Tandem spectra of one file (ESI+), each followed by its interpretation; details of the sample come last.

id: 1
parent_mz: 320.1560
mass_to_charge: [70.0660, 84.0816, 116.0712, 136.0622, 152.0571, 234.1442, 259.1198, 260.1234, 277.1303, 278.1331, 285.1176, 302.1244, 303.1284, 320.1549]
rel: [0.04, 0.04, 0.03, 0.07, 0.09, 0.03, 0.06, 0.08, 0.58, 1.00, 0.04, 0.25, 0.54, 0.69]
Tentative composition C14H19N6O3+. The selected precursor is its M+1 isotope peak. tR 566 s.

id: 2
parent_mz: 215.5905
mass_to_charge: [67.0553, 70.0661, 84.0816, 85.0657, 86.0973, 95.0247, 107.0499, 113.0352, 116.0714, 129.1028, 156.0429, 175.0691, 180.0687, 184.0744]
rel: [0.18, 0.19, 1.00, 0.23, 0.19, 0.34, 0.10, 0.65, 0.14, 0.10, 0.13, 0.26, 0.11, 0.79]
Not annotated. tR 566 s.

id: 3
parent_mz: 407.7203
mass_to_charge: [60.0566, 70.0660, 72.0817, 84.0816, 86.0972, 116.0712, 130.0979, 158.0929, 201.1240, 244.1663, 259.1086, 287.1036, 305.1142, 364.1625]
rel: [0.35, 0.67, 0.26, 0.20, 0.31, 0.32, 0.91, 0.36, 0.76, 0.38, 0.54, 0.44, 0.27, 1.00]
By mass alone: 158.0929 C6H12N3O2+, 130.0979 C5H12N3O+, 116.0712 C5H10NO2+, 86.0972 C5H12N+, 84.0816 C5H10N+, 72.0817 C4H10N+, 70.0660 C4H8N+. tR 567 s.

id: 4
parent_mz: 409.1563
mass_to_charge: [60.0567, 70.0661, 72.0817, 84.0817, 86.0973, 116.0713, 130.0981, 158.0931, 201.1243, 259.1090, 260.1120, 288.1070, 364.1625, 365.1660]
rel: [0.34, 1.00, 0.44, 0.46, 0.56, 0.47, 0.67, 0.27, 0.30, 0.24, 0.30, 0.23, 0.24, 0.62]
By mass alone: 158.0931 C6H12N3O2+, 130.0981 C5H12N3O+, 116.0713 C5H10NO2+, 86.0973 C5H12N+, 84.0817 C5H10N+, 72.0817 C4H10N+, 70.0661 C4H8N+. tR 567 s.

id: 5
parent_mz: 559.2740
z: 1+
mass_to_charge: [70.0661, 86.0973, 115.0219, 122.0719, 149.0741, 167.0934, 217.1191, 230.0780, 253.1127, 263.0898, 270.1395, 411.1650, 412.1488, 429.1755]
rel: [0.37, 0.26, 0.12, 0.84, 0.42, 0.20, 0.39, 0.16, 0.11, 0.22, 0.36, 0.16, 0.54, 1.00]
Likely formula C23H38N6O10 ([M+H]+, ion C23H39N6O10+). A better scan would help confirm this. Confidence 0.71. tR 568 s.
Assigned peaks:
70.0661 = C4H8N+
86.0973 = C5H12N+
122.0719 = C6H8N3+
167.0934 = C7H11N4O+
217.1191 = C9H17N2O4+
230.0780 = C8H12N3O5+
411.1650 = C16H23N6O7+
412.1488 = C16H22N5O8+
429.1755 = C16H25N6O8+

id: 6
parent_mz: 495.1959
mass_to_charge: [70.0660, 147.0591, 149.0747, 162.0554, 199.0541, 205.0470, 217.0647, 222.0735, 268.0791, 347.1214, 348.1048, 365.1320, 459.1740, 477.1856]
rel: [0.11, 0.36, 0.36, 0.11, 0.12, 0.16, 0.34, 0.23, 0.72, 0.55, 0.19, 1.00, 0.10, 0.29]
Likely formula C19H34N4O7S2 ([M+H]+, ion C19H35N4O7S2+). Confidence 0.80. tR 569 s.
Structure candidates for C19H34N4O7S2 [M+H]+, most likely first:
CC(C)(CO)C(O)C(=O)NCCC(=O)NCCSSCC(N)C(=O)N1CCCC1C(=O)O (in silico): 13%
other: 87%
Assigned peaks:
70.0660 = C4H8N+
147.0591 = C5H11N2OS+
149.0747 = C5H13N2OS+
162.0554 = C9H8NO2+
199.0541 = C8H11N2O2S+
348.1048 = C16H18N3O4S+
365.1320 = C13H25N4O4S2+
459.1740 = C19H31N4O5S2+ loss of 2 H2O
477.1856 = C19H33N4O6S2+ loss of H2O

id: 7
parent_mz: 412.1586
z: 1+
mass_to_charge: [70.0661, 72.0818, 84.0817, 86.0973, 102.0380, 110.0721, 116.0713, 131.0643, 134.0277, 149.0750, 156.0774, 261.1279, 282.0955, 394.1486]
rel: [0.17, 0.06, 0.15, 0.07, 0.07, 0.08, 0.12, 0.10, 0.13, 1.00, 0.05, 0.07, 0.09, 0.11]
Neutral losses: H2O to 394.1486. By mass alone: 156.0774 C6H10N3O2+, 116.0713 C5H10NO2+, 86.0973 C5H12N+, 84.0817 C5H10N+, 72.0818 C4H10N+, 70.0661 C4H8N+. tR 569 s.

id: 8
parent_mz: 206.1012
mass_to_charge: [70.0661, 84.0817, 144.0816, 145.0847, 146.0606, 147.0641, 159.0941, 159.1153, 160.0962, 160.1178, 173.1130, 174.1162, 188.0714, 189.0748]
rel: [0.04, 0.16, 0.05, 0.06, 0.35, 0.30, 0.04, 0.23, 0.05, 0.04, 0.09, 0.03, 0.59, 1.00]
The ion is C11H13N2O2+. The selected precursor is its M+1 isotope peak. tR 570 s.

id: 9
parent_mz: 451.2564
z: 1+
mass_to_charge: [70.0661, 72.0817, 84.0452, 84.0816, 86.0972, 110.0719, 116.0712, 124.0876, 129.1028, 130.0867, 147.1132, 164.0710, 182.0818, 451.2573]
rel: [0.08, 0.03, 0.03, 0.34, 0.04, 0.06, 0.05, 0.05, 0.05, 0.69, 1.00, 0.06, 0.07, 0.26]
Tentative composition C22H35N4O6+. Confidence 0.57. tR 572 s.
Assigned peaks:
70.0661 = C4H8N+
84.0816 = C5H10N+
86.0972 = C5H12N+
110.0719 = C5H8N3+
116.0712 = C5H10NO2+
124.0876 = C6H10N3+
129.1028 = C6H13N2O+
130.0867 = C6H12NO2+
147.1132 = C6H15N2O2+
164.0710 = C9H10NO2+
182.0818 = C9H12NO3+
451.2573 = precursor

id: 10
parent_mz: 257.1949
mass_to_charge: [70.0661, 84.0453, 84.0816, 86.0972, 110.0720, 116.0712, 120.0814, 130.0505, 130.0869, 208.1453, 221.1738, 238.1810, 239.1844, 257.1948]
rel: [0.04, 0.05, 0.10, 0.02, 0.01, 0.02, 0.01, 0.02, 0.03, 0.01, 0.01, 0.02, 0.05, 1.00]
Neutral losses: H2O to 239.1844, 2 H2O to 221.1738. By mass alone: 86.0972 C5H12N+. tR 573 s.

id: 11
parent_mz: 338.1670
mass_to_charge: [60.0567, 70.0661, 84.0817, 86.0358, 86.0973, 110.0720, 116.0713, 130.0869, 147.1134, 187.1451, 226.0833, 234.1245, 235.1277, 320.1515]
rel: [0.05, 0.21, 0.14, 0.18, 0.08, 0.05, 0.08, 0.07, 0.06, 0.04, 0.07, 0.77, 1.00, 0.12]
By mass alone: 147.1134 C6H15N2O2+, 130.0869 C6H12NO2+, 116.0713 C5H10NO2+, 86.0973 C5H12N+, 84.0817 C5H10N+, 70.0661 C4H8N+. tR 573 s.

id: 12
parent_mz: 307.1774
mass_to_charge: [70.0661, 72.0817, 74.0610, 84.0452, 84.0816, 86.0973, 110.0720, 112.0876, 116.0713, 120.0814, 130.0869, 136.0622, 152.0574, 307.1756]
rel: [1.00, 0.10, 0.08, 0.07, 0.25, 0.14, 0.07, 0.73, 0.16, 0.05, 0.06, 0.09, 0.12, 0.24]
Tentative composition C15H23N4O3+. A better scan would help confirm this. Confidence 0.67. tR 574 s.
Assigned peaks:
70.0661 = C4H8N+
72.0817 = C4H10N+
74.0610 = C3H8NO+
84.0452 = C4H6NO+
84.0816 = C5H10N+
86.0973 = C5H12N+
110.0720 = C5H8N3+
112.0876 = C5H10N3+
116.0713 = C5H10NO2+
120.0814 = C8H10N+
130.0869 = C6H12NO2+
307.1756 = precursor

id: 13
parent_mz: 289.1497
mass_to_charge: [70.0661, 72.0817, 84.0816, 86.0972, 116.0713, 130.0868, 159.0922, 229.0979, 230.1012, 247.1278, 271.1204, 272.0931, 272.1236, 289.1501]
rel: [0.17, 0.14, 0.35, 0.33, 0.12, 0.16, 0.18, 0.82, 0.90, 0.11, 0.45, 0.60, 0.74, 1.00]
Neutral losses: NH3 to 272.1236. By mass alone: 159.0922 C10H11N2+, 130.0868 C6H12NO2+, 116.0713 C5H10NO2+, 86.0972 C5H12N+, 84.0816 C5H10N+, 72.0817 C4H10N+, 70.0661 C4H8N+. tR 576 s.

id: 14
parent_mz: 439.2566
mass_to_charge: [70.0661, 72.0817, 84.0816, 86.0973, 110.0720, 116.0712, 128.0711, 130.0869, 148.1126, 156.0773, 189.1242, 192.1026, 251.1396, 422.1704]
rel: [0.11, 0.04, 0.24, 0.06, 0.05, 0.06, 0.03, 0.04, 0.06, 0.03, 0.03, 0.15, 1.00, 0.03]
Tentative composition C21H35N4O6+. This ion alone may not settle the call. Confidence 0.75. tR 576 s.
Assigned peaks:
70.0661 = C4H8N+
84.0816 = C5H10N+
86.0973 = C5H12N+
110.0720 = C5H8N3+
116.0712 = C5H10NO2+
148.1126 = C10H14N+
192.1026 = C11H14NO2+
251.1396 = C13H19N2O3+

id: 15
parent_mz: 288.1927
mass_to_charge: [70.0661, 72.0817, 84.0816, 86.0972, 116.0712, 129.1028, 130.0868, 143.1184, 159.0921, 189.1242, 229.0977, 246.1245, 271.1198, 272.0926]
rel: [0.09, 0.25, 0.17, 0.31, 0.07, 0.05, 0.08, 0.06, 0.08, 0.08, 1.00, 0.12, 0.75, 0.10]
Tentative composition C13H26N3O4+. This spectrum alone may not be enough to confirm it. Some main peaks are unassigned, so the spectrum may be mixed. tR 577 s.

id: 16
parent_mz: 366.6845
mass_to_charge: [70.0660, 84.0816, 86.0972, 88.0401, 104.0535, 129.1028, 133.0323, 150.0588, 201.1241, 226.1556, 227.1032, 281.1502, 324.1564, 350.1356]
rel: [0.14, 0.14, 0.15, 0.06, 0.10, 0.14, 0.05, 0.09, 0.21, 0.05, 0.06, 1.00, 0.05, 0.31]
By mass alone: 88.0401 C3H6NO2+, 86.0972 C5H12N+, 84.0816 C5H10N+, 70.0660 C4H8N+. tR 579 s.

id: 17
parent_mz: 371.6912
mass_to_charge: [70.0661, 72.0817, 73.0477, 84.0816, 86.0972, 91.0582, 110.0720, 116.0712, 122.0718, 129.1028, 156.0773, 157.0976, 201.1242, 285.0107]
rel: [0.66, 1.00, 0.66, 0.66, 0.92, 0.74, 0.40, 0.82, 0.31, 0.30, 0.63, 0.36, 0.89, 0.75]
By mass alone: 156.0773 C6H10N3O2+, 129.1028 C6H13N2O+, 122.0718 C6H8N3+, 116.0712 C5H10NO2+, 110.0720 C5H8N3+, 86.0972 C5H12N+, 84.0816 C5H10N+, 72.0817 C4H10N+, 70.0661 C4H8N+. tR 579 s.

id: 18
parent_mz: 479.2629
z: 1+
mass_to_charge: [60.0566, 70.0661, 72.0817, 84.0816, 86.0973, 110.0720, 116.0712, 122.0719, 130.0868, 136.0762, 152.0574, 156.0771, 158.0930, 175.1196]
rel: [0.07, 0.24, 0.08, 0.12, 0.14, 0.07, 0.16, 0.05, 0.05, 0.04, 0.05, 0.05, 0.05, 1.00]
By mass alone: 116.0712 C5H10NO2+, 110.0720 C5H8N3+, 86.0973 C5H12N+, 84.0816 C5H10N+, 72.0817 C4H10N+, 70.0661 C4H8N+. Tentative formulas, best first: C22H35N6O6+ 0.09. tR 581 s.

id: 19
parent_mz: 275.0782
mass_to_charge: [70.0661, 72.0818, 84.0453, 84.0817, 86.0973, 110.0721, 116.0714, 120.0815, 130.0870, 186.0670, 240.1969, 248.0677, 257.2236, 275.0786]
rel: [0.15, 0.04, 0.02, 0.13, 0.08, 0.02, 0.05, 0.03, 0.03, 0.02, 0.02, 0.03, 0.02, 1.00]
Neutral losses: HCN to 248.0677. By mass alone: 130.0870 C6H12NO2+, 120.0815 C8H10N+, 116.0714 C5H10NO2+, 110.0721 C5H8N3+, 86.0973 C5H12N+, 84.0817 C5H10N+, 84.0453 C4H6NO+, 72.0818 C4H10N+, 70.0661 C4H8N+. tR 582 s.

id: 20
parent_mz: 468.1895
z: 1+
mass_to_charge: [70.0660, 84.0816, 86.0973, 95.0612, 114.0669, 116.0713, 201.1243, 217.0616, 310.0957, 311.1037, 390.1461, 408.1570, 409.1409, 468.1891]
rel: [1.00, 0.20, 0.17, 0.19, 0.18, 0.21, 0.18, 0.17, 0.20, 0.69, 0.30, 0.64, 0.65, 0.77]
Likely formula C23H25N5O6 ([M+H]+, ion C23H26N5O6+). Confidence 0.77. tR 583 s.
Assigned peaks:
70.0660 = C4H8N+
84.0816 = C5H10N+
86.0973 = C5H12N+
95.0612 = C5H7N2+
114.0669 = C4H8N3O+
116.0713 = C5H10NO2+
201.1243 = C9H17N2O3+
217.0616 = C11H9N2O3+
310.0957 = C15H12N5O3+
311.1037 = C17H15N2O4+
390.1461 = C22H20N3O4+ loss of CH6N2O2
408.1570 = C22H22N3O5+ loss of CH4N2O
409.1409 = C22H21N2O6+ loss of CH5N3
468.1891 = precursor

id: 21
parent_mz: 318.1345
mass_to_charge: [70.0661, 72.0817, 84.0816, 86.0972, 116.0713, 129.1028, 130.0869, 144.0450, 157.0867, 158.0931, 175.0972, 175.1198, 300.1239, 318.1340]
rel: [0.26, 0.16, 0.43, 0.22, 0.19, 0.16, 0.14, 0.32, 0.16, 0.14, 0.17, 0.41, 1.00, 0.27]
Tentative composition C17H20NO5+. This ion alone may not settle the call. Confidence 0.65. tR 585 s.
Assigned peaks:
70.0661 = C4H8N+
72.0817 = C4H10N+
84.0816 = C5H10N+
86.0972 = C5H12N+
116.0713 = C5H10NO2+
130.0869 = C6H12NO2+
144.0450 = C9H6NO+
157.0867 = C8H13O3+
175.0972 = C8H15O4+
300.1239 = C17H18NO4+ loss of H2O
318.1340 = precursor

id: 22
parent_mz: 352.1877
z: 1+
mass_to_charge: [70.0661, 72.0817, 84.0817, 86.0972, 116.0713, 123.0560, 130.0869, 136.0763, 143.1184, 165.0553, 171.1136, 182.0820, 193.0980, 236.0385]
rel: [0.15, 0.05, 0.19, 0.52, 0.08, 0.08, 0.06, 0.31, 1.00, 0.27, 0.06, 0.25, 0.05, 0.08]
Tentatively Gly-Ile-Tyr, CCC(C)C(NC(=O)CN)C(=O)NC(Cc1ccc(O)cc1)C(=O)O or a related isomer (C17H25N3O5, [M+H]+). Confidence 0.52. tR 585 s.
Structure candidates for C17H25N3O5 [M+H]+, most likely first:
Gly-Leu-Tyr, CC(C)CC(NC(=O)CN)C(=O)NC(Cc1ccc(O)cc1)C(=O)O: 20%
Gly-Ile-Tyr, CCC(C)C(NC(=O)CN)C(=O)NC(Cc1ccc(O)cc1)C(=O)O: 12%
other: 68%
Assigned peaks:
70.0661 = C4H8N+
72.0817 = C4H10N+
84.0817 = C5H10N+
86.0972 = C5H12N+
116.0713 = C5H10NO2+
123.0560 = C6H7N2O+
130.0869 = C6H12NO2+
136.0763 = C8H10NO+
143.1184 = C7H15N2O+
165.0553 = C9H9O3+
171.1136 = C8H15N2O2+
182.0820 = C9H12NO3+
193.0980 = C10H13N2O2+

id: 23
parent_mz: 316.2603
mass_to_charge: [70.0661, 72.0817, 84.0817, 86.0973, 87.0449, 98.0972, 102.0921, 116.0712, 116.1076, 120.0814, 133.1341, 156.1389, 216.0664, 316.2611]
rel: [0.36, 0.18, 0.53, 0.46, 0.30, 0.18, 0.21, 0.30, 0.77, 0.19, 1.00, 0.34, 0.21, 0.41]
Tentative formulas, best first: C16H34N3O3+ 0.89. The first would be C16H33N3O3 as [M+H]+. If C16H34N3O3+: peaks explained: 156.1389 C9H18NO+, 133.1341 C6H17N2O+, 120.0814 C8H10N+, 116.1076 C6H14NO+, 116.0712 C5H10NO2+, 102.0921 C5H12NO+, 98.0972 C6H12N+, 87.0449 C4H7O2+, 86.0973 C5H12N+, 84.0817 C5H10N+, 72.0817 C4H10N+, 70.0661 C4H8N+. tR 586 s.

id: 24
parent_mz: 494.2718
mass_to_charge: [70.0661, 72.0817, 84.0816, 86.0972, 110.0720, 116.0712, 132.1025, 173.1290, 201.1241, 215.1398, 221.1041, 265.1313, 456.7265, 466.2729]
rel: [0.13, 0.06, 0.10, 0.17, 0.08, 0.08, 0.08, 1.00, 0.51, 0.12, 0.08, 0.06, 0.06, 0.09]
Tentative composition C21H40N3O10+. Confidence 0.50. tR 586 s.
Assigned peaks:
70.0661 = C4H8N+
72.0817 = C4H10N+
84.0816 = C5H10N+
86.0972 = C5H12N+
110.0720 = C5H8N3+
116.0712 = C5H10NO2+
132.1025 = C6H14NO2+
173.1290 = C8H17N2O2+
201.1241 = C9H17N2O3+
215.1398 = C10H19N2O3+
221.1041 = C9H17O6+

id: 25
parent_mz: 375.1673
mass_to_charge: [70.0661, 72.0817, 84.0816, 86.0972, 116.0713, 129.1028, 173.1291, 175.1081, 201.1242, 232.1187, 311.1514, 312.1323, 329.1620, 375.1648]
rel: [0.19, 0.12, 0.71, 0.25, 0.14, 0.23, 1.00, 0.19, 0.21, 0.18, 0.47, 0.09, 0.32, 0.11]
Tentative composition C18H23N4O5+. Confidence 0.82. tR 586 s.
Assigned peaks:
70.0661 = C4H8N+
72.0817 = C4H10N+
84.0816 = C5H10N+
86.0972 = C5H12N+
116.0713 = C5H10NO2+
129.1028 = C6H13N2O+
173.1291 = C8H17N2O2+
175.1081 = C7H15N2O3+
201.1242 = C9H17N2O3+
232.1187 = C10H18NO5+
311.1514 = C17H19N4O2+ loss of CH2O2 + H2O
329.1620 = C17H21N4O3+ loss of CH2O2
375.1648 = precursor

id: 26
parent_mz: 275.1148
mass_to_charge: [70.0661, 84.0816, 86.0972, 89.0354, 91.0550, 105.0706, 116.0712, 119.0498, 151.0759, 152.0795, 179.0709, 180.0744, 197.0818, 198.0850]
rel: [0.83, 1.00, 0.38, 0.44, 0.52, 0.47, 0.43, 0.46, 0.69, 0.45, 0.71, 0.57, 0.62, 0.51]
Tentative composition C13H15N4O3+. Confidence 0.57. tR 586 s.
Assigned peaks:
70.0661 = C4H8N+
84.0816 = C5H10N+
89.0354 = C2H5N2O2+
91.0550 = C7H7+
105.0706 = C8H9+
116.0712 = C5H10NO2+
119.0498 = C8H7O+
151.0759 = C9H11O2+
179.0709 = C10H11O3+ loss of C3H4N4

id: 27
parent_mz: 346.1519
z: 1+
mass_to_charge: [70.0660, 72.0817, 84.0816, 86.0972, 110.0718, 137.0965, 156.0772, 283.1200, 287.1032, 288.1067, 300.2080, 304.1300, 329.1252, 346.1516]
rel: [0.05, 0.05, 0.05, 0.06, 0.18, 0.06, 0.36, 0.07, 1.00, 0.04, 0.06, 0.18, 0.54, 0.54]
Tentative composition C16H20N5O4+. Confidence 0.63. tR 586 s.
Assigned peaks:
70.0660 = C4H8N+
72.0817 = C4H10N+
84.0816 = C5H10N+
86.0972 = C5H12N+
110.0718 = C5H8N3+
137.0965 = C9H13O+
156.0772 = C6H10N3O2+
283.1200 = C15H15N4O2+ loss of CH5NO2
304.1300 = C15H18N3O4+ loss of CH2N2
329.1252 = C16H17N4O4+ loss of NH3
346.1516 = precursor

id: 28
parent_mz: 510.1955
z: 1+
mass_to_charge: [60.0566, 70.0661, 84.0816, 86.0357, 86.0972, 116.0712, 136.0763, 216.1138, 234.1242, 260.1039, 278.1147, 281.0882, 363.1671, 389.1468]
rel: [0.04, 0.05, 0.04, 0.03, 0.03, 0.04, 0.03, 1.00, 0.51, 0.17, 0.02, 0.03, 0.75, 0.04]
By mass alone: 70.0661 C4H8N+. Tentative formulas, best first: C19H32N3O13+ 0.16. tR 587 s.

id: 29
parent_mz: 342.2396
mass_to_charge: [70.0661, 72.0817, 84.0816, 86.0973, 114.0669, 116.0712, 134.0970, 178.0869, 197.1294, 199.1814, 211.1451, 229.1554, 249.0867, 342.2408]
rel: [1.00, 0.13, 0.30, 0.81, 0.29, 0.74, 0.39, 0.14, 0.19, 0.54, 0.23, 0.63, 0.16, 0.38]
Likely formula C17H31N3O4 ([M+H]+, ion C17H32N3O4+). Likely class: Carboxylic acids and derivatives. Confidence 0.95. tR 587 s.
Structure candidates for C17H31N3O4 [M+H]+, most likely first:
diprotin A, CCC(C)C(N)C(=O)N1CCCC1C(=O)NC(C(=O)O)C(C)CC: 13%
Ile-Leu-Pro, CCC(C)C(N)C(=O)NC(CC(C)C)C(=O)N1CCCC1C(=O)O: 5%
Ile-Ile-Pro, CCC(C)C(N)C(=O)NC(C(=O)N1CCCC1C(=O)O)C(C)CC: 4%
other: 78%
Assigned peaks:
70.0661 = C4H8N+
72.0817 = C4H10N+
84.0816 = C5H10N+
86.0973 = C5H12N+
114.0669 = C4H8N3O+
116.0712 = C5H10NO2+
134.0970 = C9H12N+
178.0869 = C10H12NO2+
197.1294 = C10H17N2O2+
199.1814 = C11H23N2O+
211.1451 = C11H19N2O2+
229.1554 = C11H21N2O3+
342.2408 = precursor

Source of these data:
Sample origin: Mus musculus
Mass spectrometer: Q-Exactive
Study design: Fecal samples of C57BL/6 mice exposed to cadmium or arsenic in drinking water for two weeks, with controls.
Strain: C57BL/6
Method: nanoLC Q-Exactive positive DDA
Medium: drinking water
Material: feces
Time: 2 weeks exposure
Study: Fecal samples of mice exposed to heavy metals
